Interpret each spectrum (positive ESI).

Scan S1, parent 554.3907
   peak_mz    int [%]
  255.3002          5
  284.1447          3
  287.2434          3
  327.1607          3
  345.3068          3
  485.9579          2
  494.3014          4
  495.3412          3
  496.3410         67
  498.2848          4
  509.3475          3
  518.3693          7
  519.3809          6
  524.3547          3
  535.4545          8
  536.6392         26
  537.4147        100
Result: Ion formula probably C26H57N3O7P+. A better scan would help confirm this. RT 434 s.

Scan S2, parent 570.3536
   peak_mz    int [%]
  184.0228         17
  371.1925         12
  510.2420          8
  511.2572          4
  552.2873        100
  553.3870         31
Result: Composition C30H53NO7P+; not identified further. A better scan would help confirm this. Some main peaks are unassigned, so the spectrum may be mixed. RT 436 s.

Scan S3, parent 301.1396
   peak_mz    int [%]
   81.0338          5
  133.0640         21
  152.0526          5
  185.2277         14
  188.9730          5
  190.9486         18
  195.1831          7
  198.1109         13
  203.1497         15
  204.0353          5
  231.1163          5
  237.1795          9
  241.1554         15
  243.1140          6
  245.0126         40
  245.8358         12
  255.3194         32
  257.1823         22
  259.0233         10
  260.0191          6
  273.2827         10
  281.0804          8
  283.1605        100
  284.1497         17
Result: Composition C16H22NaO4+; not identified further. Another ion of the same compound would help confirm this. RT 442 s.

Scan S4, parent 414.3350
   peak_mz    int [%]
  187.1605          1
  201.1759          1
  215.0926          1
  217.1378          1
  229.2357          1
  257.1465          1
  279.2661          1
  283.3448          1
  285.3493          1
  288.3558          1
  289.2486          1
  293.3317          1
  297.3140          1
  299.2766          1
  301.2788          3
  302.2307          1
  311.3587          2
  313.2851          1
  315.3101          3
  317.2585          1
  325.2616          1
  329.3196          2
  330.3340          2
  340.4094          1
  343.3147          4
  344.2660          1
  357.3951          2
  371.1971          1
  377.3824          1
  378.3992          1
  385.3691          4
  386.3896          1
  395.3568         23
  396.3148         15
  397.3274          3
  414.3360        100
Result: Ion formula probably C27H44NO2+. RT 443 s.

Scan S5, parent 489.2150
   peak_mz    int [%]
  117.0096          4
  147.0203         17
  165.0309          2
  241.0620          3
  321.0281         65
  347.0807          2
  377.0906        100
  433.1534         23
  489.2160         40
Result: Losses from the precursor: C4H8 to 433.1534. Formula candidates: C23H39O7P2+ (100% of fragment height). RT 445 s.

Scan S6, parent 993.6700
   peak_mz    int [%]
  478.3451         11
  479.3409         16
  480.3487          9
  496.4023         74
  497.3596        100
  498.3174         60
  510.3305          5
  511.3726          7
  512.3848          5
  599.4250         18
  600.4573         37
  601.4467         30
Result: Ion formula probably C48H101N2O14P2+. What was isolated is the M+2 isotope of that ion. RT 449 s.

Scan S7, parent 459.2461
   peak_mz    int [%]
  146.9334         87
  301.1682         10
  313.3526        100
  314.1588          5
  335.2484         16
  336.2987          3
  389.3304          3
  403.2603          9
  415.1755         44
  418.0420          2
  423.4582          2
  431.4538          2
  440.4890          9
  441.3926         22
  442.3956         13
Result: Ion formula probably C21H41NaO7P+. A better scan would help confirm this. RT 454 s.

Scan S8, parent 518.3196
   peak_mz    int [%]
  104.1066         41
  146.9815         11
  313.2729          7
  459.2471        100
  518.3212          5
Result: Probably LPC 16:0, C24H50NO7P, as [M+Na]+. RT 456 s.
Annotated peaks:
- m/z 104.1066 C5H14NO+
- m/z 146.9815 C2H5NaO4P+
- m/z 313.2729 C19H37O3+
- m/z 459.2471 C21H41NaO7P+
- m/z 518.3212 C24H50NNaO7P+ (precursor)

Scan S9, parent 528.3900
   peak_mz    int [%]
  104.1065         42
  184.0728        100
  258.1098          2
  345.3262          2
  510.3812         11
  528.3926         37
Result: Losses from the precursor: H2O to 510.3812. By mass alone: 104.1065 C5H14NO+. Commonly read as 104.1065 (choline), though other structures fit. Formula candidates: C28H55N3O4P+ (93% of fragment height). RT 458 s.

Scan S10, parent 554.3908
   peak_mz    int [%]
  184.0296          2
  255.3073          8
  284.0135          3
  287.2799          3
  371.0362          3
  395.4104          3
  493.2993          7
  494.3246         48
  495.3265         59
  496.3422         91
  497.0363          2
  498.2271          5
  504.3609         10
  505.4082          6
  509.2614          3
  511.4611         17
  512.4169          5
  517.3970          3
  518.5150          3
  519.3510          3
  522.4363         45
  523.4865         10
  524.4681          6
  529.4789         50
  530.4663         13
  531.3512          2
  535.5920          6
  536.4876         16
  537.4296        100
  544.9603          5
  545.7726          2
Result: Ion formula probably C26H57N3O7P+. A better scan would help confirm this. Some main peaks are unassigned, so the spectrum may be mixed. RT 459 s.

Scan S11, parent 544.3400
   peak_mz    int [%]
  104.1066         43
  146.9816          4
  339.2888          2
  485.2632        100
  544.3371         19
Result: Probably LPC 20:4, C28H50NO7P, as [M+H]+. RT 460 s.
Annotated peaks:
- m/z 104.1066 C5H14NO+
- m/z 485.2632 C25H42O7P+
- m/z 544.3371 C28H51NO7P+ (precursor)

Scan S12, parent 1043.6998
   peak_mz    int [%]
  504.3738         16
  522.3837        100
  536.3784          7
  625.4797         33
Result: Composition C52H105N2O14P2+; not identified further. A better scan would help confirm this. Some main peaks are unassigned, so the spectrum may be mixed. RT 465 s.

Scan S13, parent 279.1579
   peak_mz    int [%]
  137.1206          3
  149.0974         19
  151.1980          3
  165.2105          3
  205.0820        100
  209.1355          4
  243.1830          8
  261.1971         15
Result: Ion formula probably C16H23O4+. Some main peaks are unassigned, so the spectrum may be mixed. RT 465 s.

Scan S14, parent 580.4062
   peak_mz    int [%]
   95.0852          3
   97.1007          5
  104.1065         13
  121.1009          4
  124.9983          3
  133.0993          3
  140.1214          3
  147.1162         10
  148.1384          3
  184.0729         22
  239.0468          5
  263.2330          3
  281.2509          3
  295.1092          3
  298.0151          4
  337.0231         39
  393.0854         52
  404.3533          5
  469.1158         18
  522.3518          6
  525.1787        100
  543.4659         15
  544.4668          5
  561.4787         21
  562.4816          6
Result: Ion formula probably C28H59N3O7P+. A better scan would help confirm this. Some main peaks are unassigned, so the spectrum may be mixed. RT 465 s.

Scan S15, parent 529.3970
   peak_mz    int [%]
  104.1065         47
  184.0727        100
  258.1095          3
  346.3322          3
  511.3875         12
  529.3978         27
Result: Losses from the precursor: H2O to 511.3875. Formula candidates: C32H53N2O4+ (89% of fragment height); C25H58N2O7P+ (100% of fragment height). The first would be C32H52N2O4 as [M+H]+. If C32H53N2O4+: main product ions: 511.3875 C32H51N2O3+, 104.1065 C5H14NO+. RT 467 s.

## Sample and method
Source: Homo sapiens
Mass spectrometer: LTQ Velos ETD
Sample: clinical group: undiagnosed disease network participant (proband or relative); method: LC-MS/MS lipidomics, positive mode; material: blood plasma
Data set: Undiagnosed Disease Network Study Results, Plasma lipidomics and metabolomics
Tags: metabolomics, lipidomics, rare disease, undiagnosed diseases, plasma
